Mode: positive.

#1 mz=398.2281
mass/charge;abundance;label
70.0654;77;C4H8N+
71.0493;30;C4H7O+
72.0809;23;
84.0808;740;C5H10N+
85.0648;36;C5H9O+
85.0841;28;
86.0964;73;C5H12N+
88.0757;43;C4H10NO+
109.0762;33;C6H9N2+
110.0714;70;C5H8N3+
111.0441;24;
114.0662;33;C4H8N3O+
116.0706;43;C5H10NO2+
130.0864;728;C6H12NO2+
131.0897;31;
136.0759;32;C8H10NO+
154.1228;27;
163.0863;25;
199.1080;69;C9H15N2O3+
200.1283;51;C10H18NO3+
308.1968;107;C16H26N3O3+ (C3H6O3 lost)
339.1550;23;
398.2281;1000;C19H32N3O6+ (precursor)
Result: [M+H]+ of C19H31N3O6; a weak lead is CCCNC(=O)C1OC1C(=O)NC(C(=O)N1CCCC1C(=O)OC)C(C)CC or something close to it. Observed at 0.5 min.
Ranked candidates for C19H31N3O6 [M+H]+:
  CCCNC(=O)C1OC1C(=O)NC(C(=O)N1CCCC1C(=O)OC)C(C)CC (55%)
  not listed (45%)

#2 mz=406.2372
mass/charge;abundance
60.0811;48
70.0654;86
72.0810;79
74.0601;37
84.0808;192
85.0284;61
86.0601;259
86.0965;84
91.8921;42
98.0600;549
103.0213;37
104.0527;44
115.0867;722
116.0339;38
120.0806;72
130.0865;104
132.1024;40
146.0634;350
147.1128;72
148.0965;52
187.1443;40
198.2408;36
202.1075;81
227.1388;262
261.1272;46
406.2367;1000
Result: Tentative formulas, best first: C18H36N3O5S+ (score 0.56, explains 97%). If right, neutral C18H35N3O5S, [M+H]+. Under C18H36N3O5S+: main product ions: 261.1272 C11H21N2O3S+, 227.1388 C11H19N2O3+, 202.1075 C9H16NO4+, 187.1443 C9H19N2O2+, 148.0965 C6H14NO3+, 147.1128 C6H15N2O2+, 146.0634 C6H12NOS+, 132.1024 C6H14NO2+, 130.0865 C6H12NO2+, 120.0806 C8H10N+, 116.0339 C4H6NO3+, 115.0867 C5H11N2O+, 104.0527 C4H10NS+, 103.0213 C4H7OS+, 98.0600 C5H8NO+, 86.0965 C5H12N+, 86.0601 C4H8NO+, 85.0284 C4H5O2+, 84.0808 C5H10N+, 74.0601 C3H8NO+, 72.0810 C4H10N+, 70.0654 C4H8N+, 60.0811 C3H10N+. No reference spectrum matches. Observed at 0.9 min.

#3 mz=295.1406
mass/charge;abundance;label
70.0654;48;C4H8N+
72.0811;48;C4H10N+
84.0809;136;C5H10N+
114.0663;1000;C4H8N3O+
115.0697;40;
120.0810;149;C8H10N+
129.1024;42;C6H13N2O+
130.0866;49;C6H12NO2+
165.0546;33;
182.0814;41;C9H12NO3+
182.0931;53;C8H12N3O2+
184.0718;53;C7H10N3O3+
225.1211;38;
295.1414;122;C13H19N4O4+ (precursor)
Result: Ion formula probably C13H19N4O4+. Observed at 0.6 min.

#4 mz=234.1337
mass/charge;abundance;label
58.0656;60;C3H8N+
69.0338;99;C4H5O+
84.0443;121;C4H6NO+
84.9598;94;
85.0649;161;C5H9O+
86.0601;493;C4H8NO+
86.0965;122;C5H12N+
87.0440;107;C4H7O2+
103.0755;118;C5H11O2+
104.0707;1000;C4H10NO2+
107.0491;173;C7H7O+
118.1481;57;
124.0762;72;C7H10NO+
125.0599;77;C7H9O2+
130.0501;257;C5H8NO3+
145.8779;56;
162.1028;144;
164.1070;371;
188.1288;118;C9H18NO3+ (CH2O2 lost)
192.9404;83;
198.1128;296;C10H16NO3+ (2 H2O lost)
199.1161;64;
210.9509;129;
216.1232;787;C10H18NO4+ (H2O lost)
216.9506;74;
234.1338;444;C10H20NO5+ (precursor)
Result: [M+H]+ of C10H19NO5; a weak lead is Hopantenic acid, CC(C)(CO)C(O)C(=O)NCCCC(=O)O or something close to it. Observed at 1.2 min.
Ranked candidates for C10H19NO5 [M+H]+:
  Hopantenic acid, CC(C)(CO)C(O)C(=O)NCCCC(=O)O (34%)
  CC(CNC(=O)C(O)C(C)(C)CO)C(=O)O (29%)
  CC(CC(=O)O)NC(=O)C(O)C(C)(C)CO (3%)
  not listed (34%)

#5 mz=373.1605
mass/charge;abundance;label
70.0654;310;C4H8N+
72.0811;219;C4H10N+
84.0444;160;C4H6NO+
84.0808;136;C5H10N+
86.0965;192;C5H12N+
97.0284;614;C5H5O2+
116.0710;58;C5H10NO2+
118.0864;264;C5H12NO2+
127.0393;72;C6H7O3+
130.0865;163;C6H12NO2+
164.0704;111;C9H10NO2+
173.1286;223;C8H17N2O2+
182.0819;57;C9H12NO3+
183.1131;723;C9H15N2O2+
192.0657;692;C10H10NO3+
193.0696;79;
195.1136;72;C10H15N2O2+
201.1240;54;C9H17N2O3+
211.1081;75;C10H15N2O3+
215.1390;235;C10H19N2O3+
220.0605;89;
229.1183;1000;C10H17N2O4+
230.1220;107;
241.1188;57;C11H17N2O4+
261.1243;69;C14H17N2O3+
307.1289;186;C15H19N2O5+ (CH6O3 lost)
337.1395;237;C16H21N2O6+ (2 H2O lost)
355.1503;96;C16H23N2O7+ (H2O lost)
Result: Ion formula probably C16H25N2O8+. Observed at 0.6 min.

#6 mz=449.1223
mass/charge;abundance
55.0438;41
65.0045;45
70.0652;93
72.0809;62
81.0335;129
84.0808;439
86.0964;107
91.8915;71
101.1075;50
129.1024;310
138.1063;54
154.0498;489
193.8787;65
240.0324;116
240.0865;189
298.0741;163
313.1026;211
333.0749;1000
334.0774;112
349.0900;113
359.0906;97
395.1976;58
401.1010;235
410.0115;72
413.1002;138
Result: By mass alone: 154.0498 C7H8NO3+, 129.1024 C6H13N2O+, 101.1075 C5H13N2+, 86.0964 C5H12N+, 84.0808 C5H10N+, 81.0335 C5H5O+, 72.0809 C4H10N+, 70.0652 C4H8N+. Often a marker: 84.0808 (lysine or pipecolate immonium); isomers are possible. Tentative formulas, best first: C17H25N2O10S+ (score 0.19, explains 87%). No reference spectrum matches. Observed at 0.9 min.

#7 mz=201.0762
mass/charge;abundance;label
109.0648;75;C7H9O+ (C2H4O4 lost)
113.0599;36;
115.9793;93;
128.9510;60;
131.9744;198;
137.0599;71;C8H9O2+ (CH2O2 + H2O lost)
155.0703;1000;C8H11O3+ (CH2O2 lost)
155.9747;77;
156.0735;102;
159.9691;101;
177.9564;62;
177.9798;33;
184.0970;41;
201.0760;99;C9H13O5+ (precursor)
Result: C9H13O5+; most likely C9H12O5 as [M+H]+. No structure assigned. Observed at 1.1 min.

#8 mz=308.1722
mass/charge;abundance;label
70.0654;306;C4H8N+
72.0810;167;C4H10N+
81.0337;82;C5H5O+
83.0492;105;C5H7O+
84.0808;1000;C5H10N+
86.0964;206;C5H12N+
100.0756;104;C5H10NO+
110.0599;113;C6H8NO+
110.0714;87;C5H8N3+
111.0441;404;C6H7O2+
116.0706;115;C5H10NO2+
120.0808;378;C8H10N+
127.0392;75;C6H7O3+
128.0707;81;C6H10NO2+
130.0865;669;C6H12NO2+
132.0657;197;C5H10NO3+
136.0758;260;C8H10NO+
156.0768;82;C6H10N3O2+
165.0550;77;C9H9O3+
182.0816;168;C9H12NO3+
195.1130;171;C10H15N2O2+
222.0435;131;
248.1028;301;C12H14N3O3+ (C2H8N2 lost)
250.0389;89;
251.1387;118;C13H19N2O3+ (CH3N3 lost)
263.1754;210;
290.1858;100;
308.1742;212;C14H22N5O3+ (precursor)
Result: Ion formula probably C14H22N5O3+. This spectrum alone may not be enough to confirm it. Observed at 0.5 min.

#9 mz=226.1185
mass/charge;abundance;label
81.0700;46;C6H9+
84.0807;43;C5H10N+
87.0441;97;C4H7O2+
90.9766;431;
110.0602;66;C6H8NO+
110.0714;46;C5H8N3+
112.0773;42;
116.9720;193;
138.0916;97;C8H12NO+ (C2H4N2O2 lost)
140.0457;455;C5H6N3O2+ (C5H10O lost)
140.0822;116;C6H10N3O+ (C4H6O2 lost)
141.0492;62;
158.0560;52;C5H8N3O3+ (C5H8 lost)
163.9402;93;
164.1183;104;C9H14N3+ (CH2O3 lost)
180.0658;45;C9H10NO3+ (CH6N2 lost)
180.1130;230;C9H14N3O+ (CH2O2 lost)
181.1341;47;
182.0815;66;C9H12NO3+ (CH4N2 lost)
184.0053;43;
184.9697;62;
185.0092;45;
186.0065;52;
204.0169;145;
208.1082;1000;C10H14N3O2+ (H2O lost)
209.1117;107;
210.0763;91;
226.1184;928;C10H16N3O3+ (precursor)
Result: C10H16N3O3+; most likely C10H15N3O3 as [M+H]+. No structure assigned. Observed at 1.2 min.

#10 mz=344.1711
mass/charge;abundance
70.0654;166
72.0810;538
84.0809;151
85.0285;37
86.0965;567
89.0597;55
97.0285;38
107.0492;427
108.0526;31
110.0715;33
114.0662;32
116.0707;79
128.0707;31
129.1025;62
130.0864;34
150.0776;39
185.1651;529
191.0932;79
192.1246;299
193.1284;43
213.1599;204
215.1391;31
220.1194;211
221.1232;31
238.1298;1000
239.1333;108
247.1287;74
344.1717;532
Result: By mass alone: 129.1025 C6H13N2O+, 116.0707 C5H10NO2+, 107.0492 C7H7O+, 89.0597 C4H9O2+, 86.0965 C5H12N+, 84.0809 C5H10N+, 72.0810 C4H10N+, 70.0654 C4H8N+. Often a marker: 86.0965 (leucine or isoleucine immonium), 84.0809 (lysine or pipecolate immonium), 70.0654 (proline immonium); isomers are possible. Tentative formulas, best first: C17H22N5O3+ (score 0.24, explains 91%). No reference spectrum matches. Observed at 0.7 min.

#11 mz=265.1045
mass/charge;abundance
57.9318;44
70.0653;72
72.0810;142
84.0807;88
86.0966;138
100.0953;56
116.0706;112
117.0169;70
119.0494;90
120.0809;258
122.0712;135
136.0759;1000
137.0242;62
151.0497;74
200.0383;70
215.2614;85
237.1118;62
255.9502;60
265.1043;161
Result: Tentative formulas, best first: C10H13N6O3+ (score 0.65, explains 71%). If right, neutral C10H12N6O3, [M+H]+. Under C10H13N6O3+: fragment formulas: 151.0497 C7H7N2O2+, 122.0712 C6H8N3+, 116.0706 C5H10NO2+, 84.0807 C5H10N+, 72.0810 C4H10N+, 70.0653 C4H8N+. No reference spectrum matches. Observed at 0.9 min.

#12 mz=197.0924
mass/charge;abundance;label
84.0809;99;C5H10N+
87.0441;111;C4H7O2+
87.0553;121;C3H7N2O+
106.9920;88;
108.0443;170;C6H6NO+ (C3H7NO2 lost)
113.9636;75;
125.0026;159;
126.9555;70;
136.0760;946;C8H10NO+ (CH3NO2 lost)
137.0602;404;C8H9O2+ (CH4N2O lost)
137.0788;105;
138.0630;134;
139.1106;77;
151.0868;128;C8H11N2O+ (CH2O2 lost)
152.0823;67;
152.1182;1000;
153.1387;129;
154.0866;354;C8H12NO2+ (HNCO lost)
156.0476;129;
158.0029;168;
159.1512;58;
162.0546;66;C9H8NO2+ (H2O + NH3 lost)
174.9851;142;
179.0817;235;C9H11N2O2+ (H2O lost)
179.1180;72;
180.0656;146;C9H10NO3+ (NH3 lost)
188.9552;64;
197.0923;211;C9H13N2O3+ (precursor)
Result: Ion formula C9H13N2O3+; adduct and structure open. Observed at 1.1 min.
Ranked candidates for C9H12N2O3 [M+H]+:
  2-(3,4-dihydroxyphenyl)ethylurea, NC(=O)NCCc1ccc(O)c(O)c1 (in silico) (12%)
  not listed (88%)

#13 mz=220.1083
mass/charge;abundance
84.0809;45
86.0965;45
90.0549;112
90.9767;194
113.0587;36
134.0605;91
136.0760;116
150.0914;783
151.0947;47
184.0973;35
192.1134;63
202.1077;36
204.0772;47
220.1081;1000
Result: By mass alone: 150.0914 C9H12NO+, 136.0760 C8H10NO+, 90.0549 C3H8NO2+, 86.0965 C5H12N+, 84.0809 C5H10N+. Tentative formulas, best first: C11H14N3O2+ (score 0.48, explains 71%). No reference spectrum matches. Observed at 0.9 min.

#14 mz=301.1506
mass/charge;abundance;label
70.0654;134;C4H8N+
72.0809;42;C4H10N+
84.0809;87;C5H10N+
86.0965;130;C5H12N+
89.0597;89;C4H9O2+
114.0663;1000;C4H8N3O+
115.0695;43;
116.0706;38;
133.0861;53;C6H13O3+
142.0863;68;C7H12NO2+
155.0425;38;
166.0609;58;C7H8N3O2+
229.1546;54;C11H21N2O3+ (CN2O2 lost)
284.0568;33;
301.1507;41;C12H21N4O5+ (precursor)
Result: C12H21N4O5+; most likely C12H20N4O5 as [M+H]+. No structure assigned. Observed at 1.2 min.

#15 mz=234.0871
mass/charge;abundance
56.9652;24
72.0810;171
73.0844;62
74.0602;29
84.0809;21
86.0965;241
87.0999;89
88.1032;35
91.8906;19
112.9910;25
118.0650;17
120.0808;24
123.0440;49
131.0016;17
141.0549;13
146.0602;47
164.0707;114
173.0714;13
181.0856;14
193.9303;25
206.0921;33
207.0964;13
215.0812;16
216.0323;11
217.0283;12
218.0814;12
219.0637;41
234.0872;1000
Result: Losses from the precursor: CO to 206.0921. Tentative formulas, best first: C11H12N3O3+ (score 0.72, explains 63%). If right, neutral C11H11N3O3, [M+H]+. Under C11H12N3O3+: main product ions: 206.0921 C10H12N3O2+, 173.0714 C10H9N2O+, 164.0707 C9H10NO2+, 146.0602 C9H8NO+, 141.0549 C7H9O3+, 123.0440 C7H7O2+, 120.0808 C8H10N+, 118.0650 C8H8N+, 74.0602 C3H8NO+. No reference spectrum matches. Observed at 0.9 min.

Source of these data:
Organism: Homo sapiens
Mass spectrometer: Q Exactive
Preparation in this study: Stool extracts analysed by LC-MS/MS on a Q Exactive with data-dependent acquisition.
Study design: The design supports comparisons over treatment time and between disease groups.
Clinical group: Crohn's disease
Material: feces
Time: week 4
Dataset: Untargeted Metabolomics Samples UCSD
Tags: untargeted metabolomics, LCMS
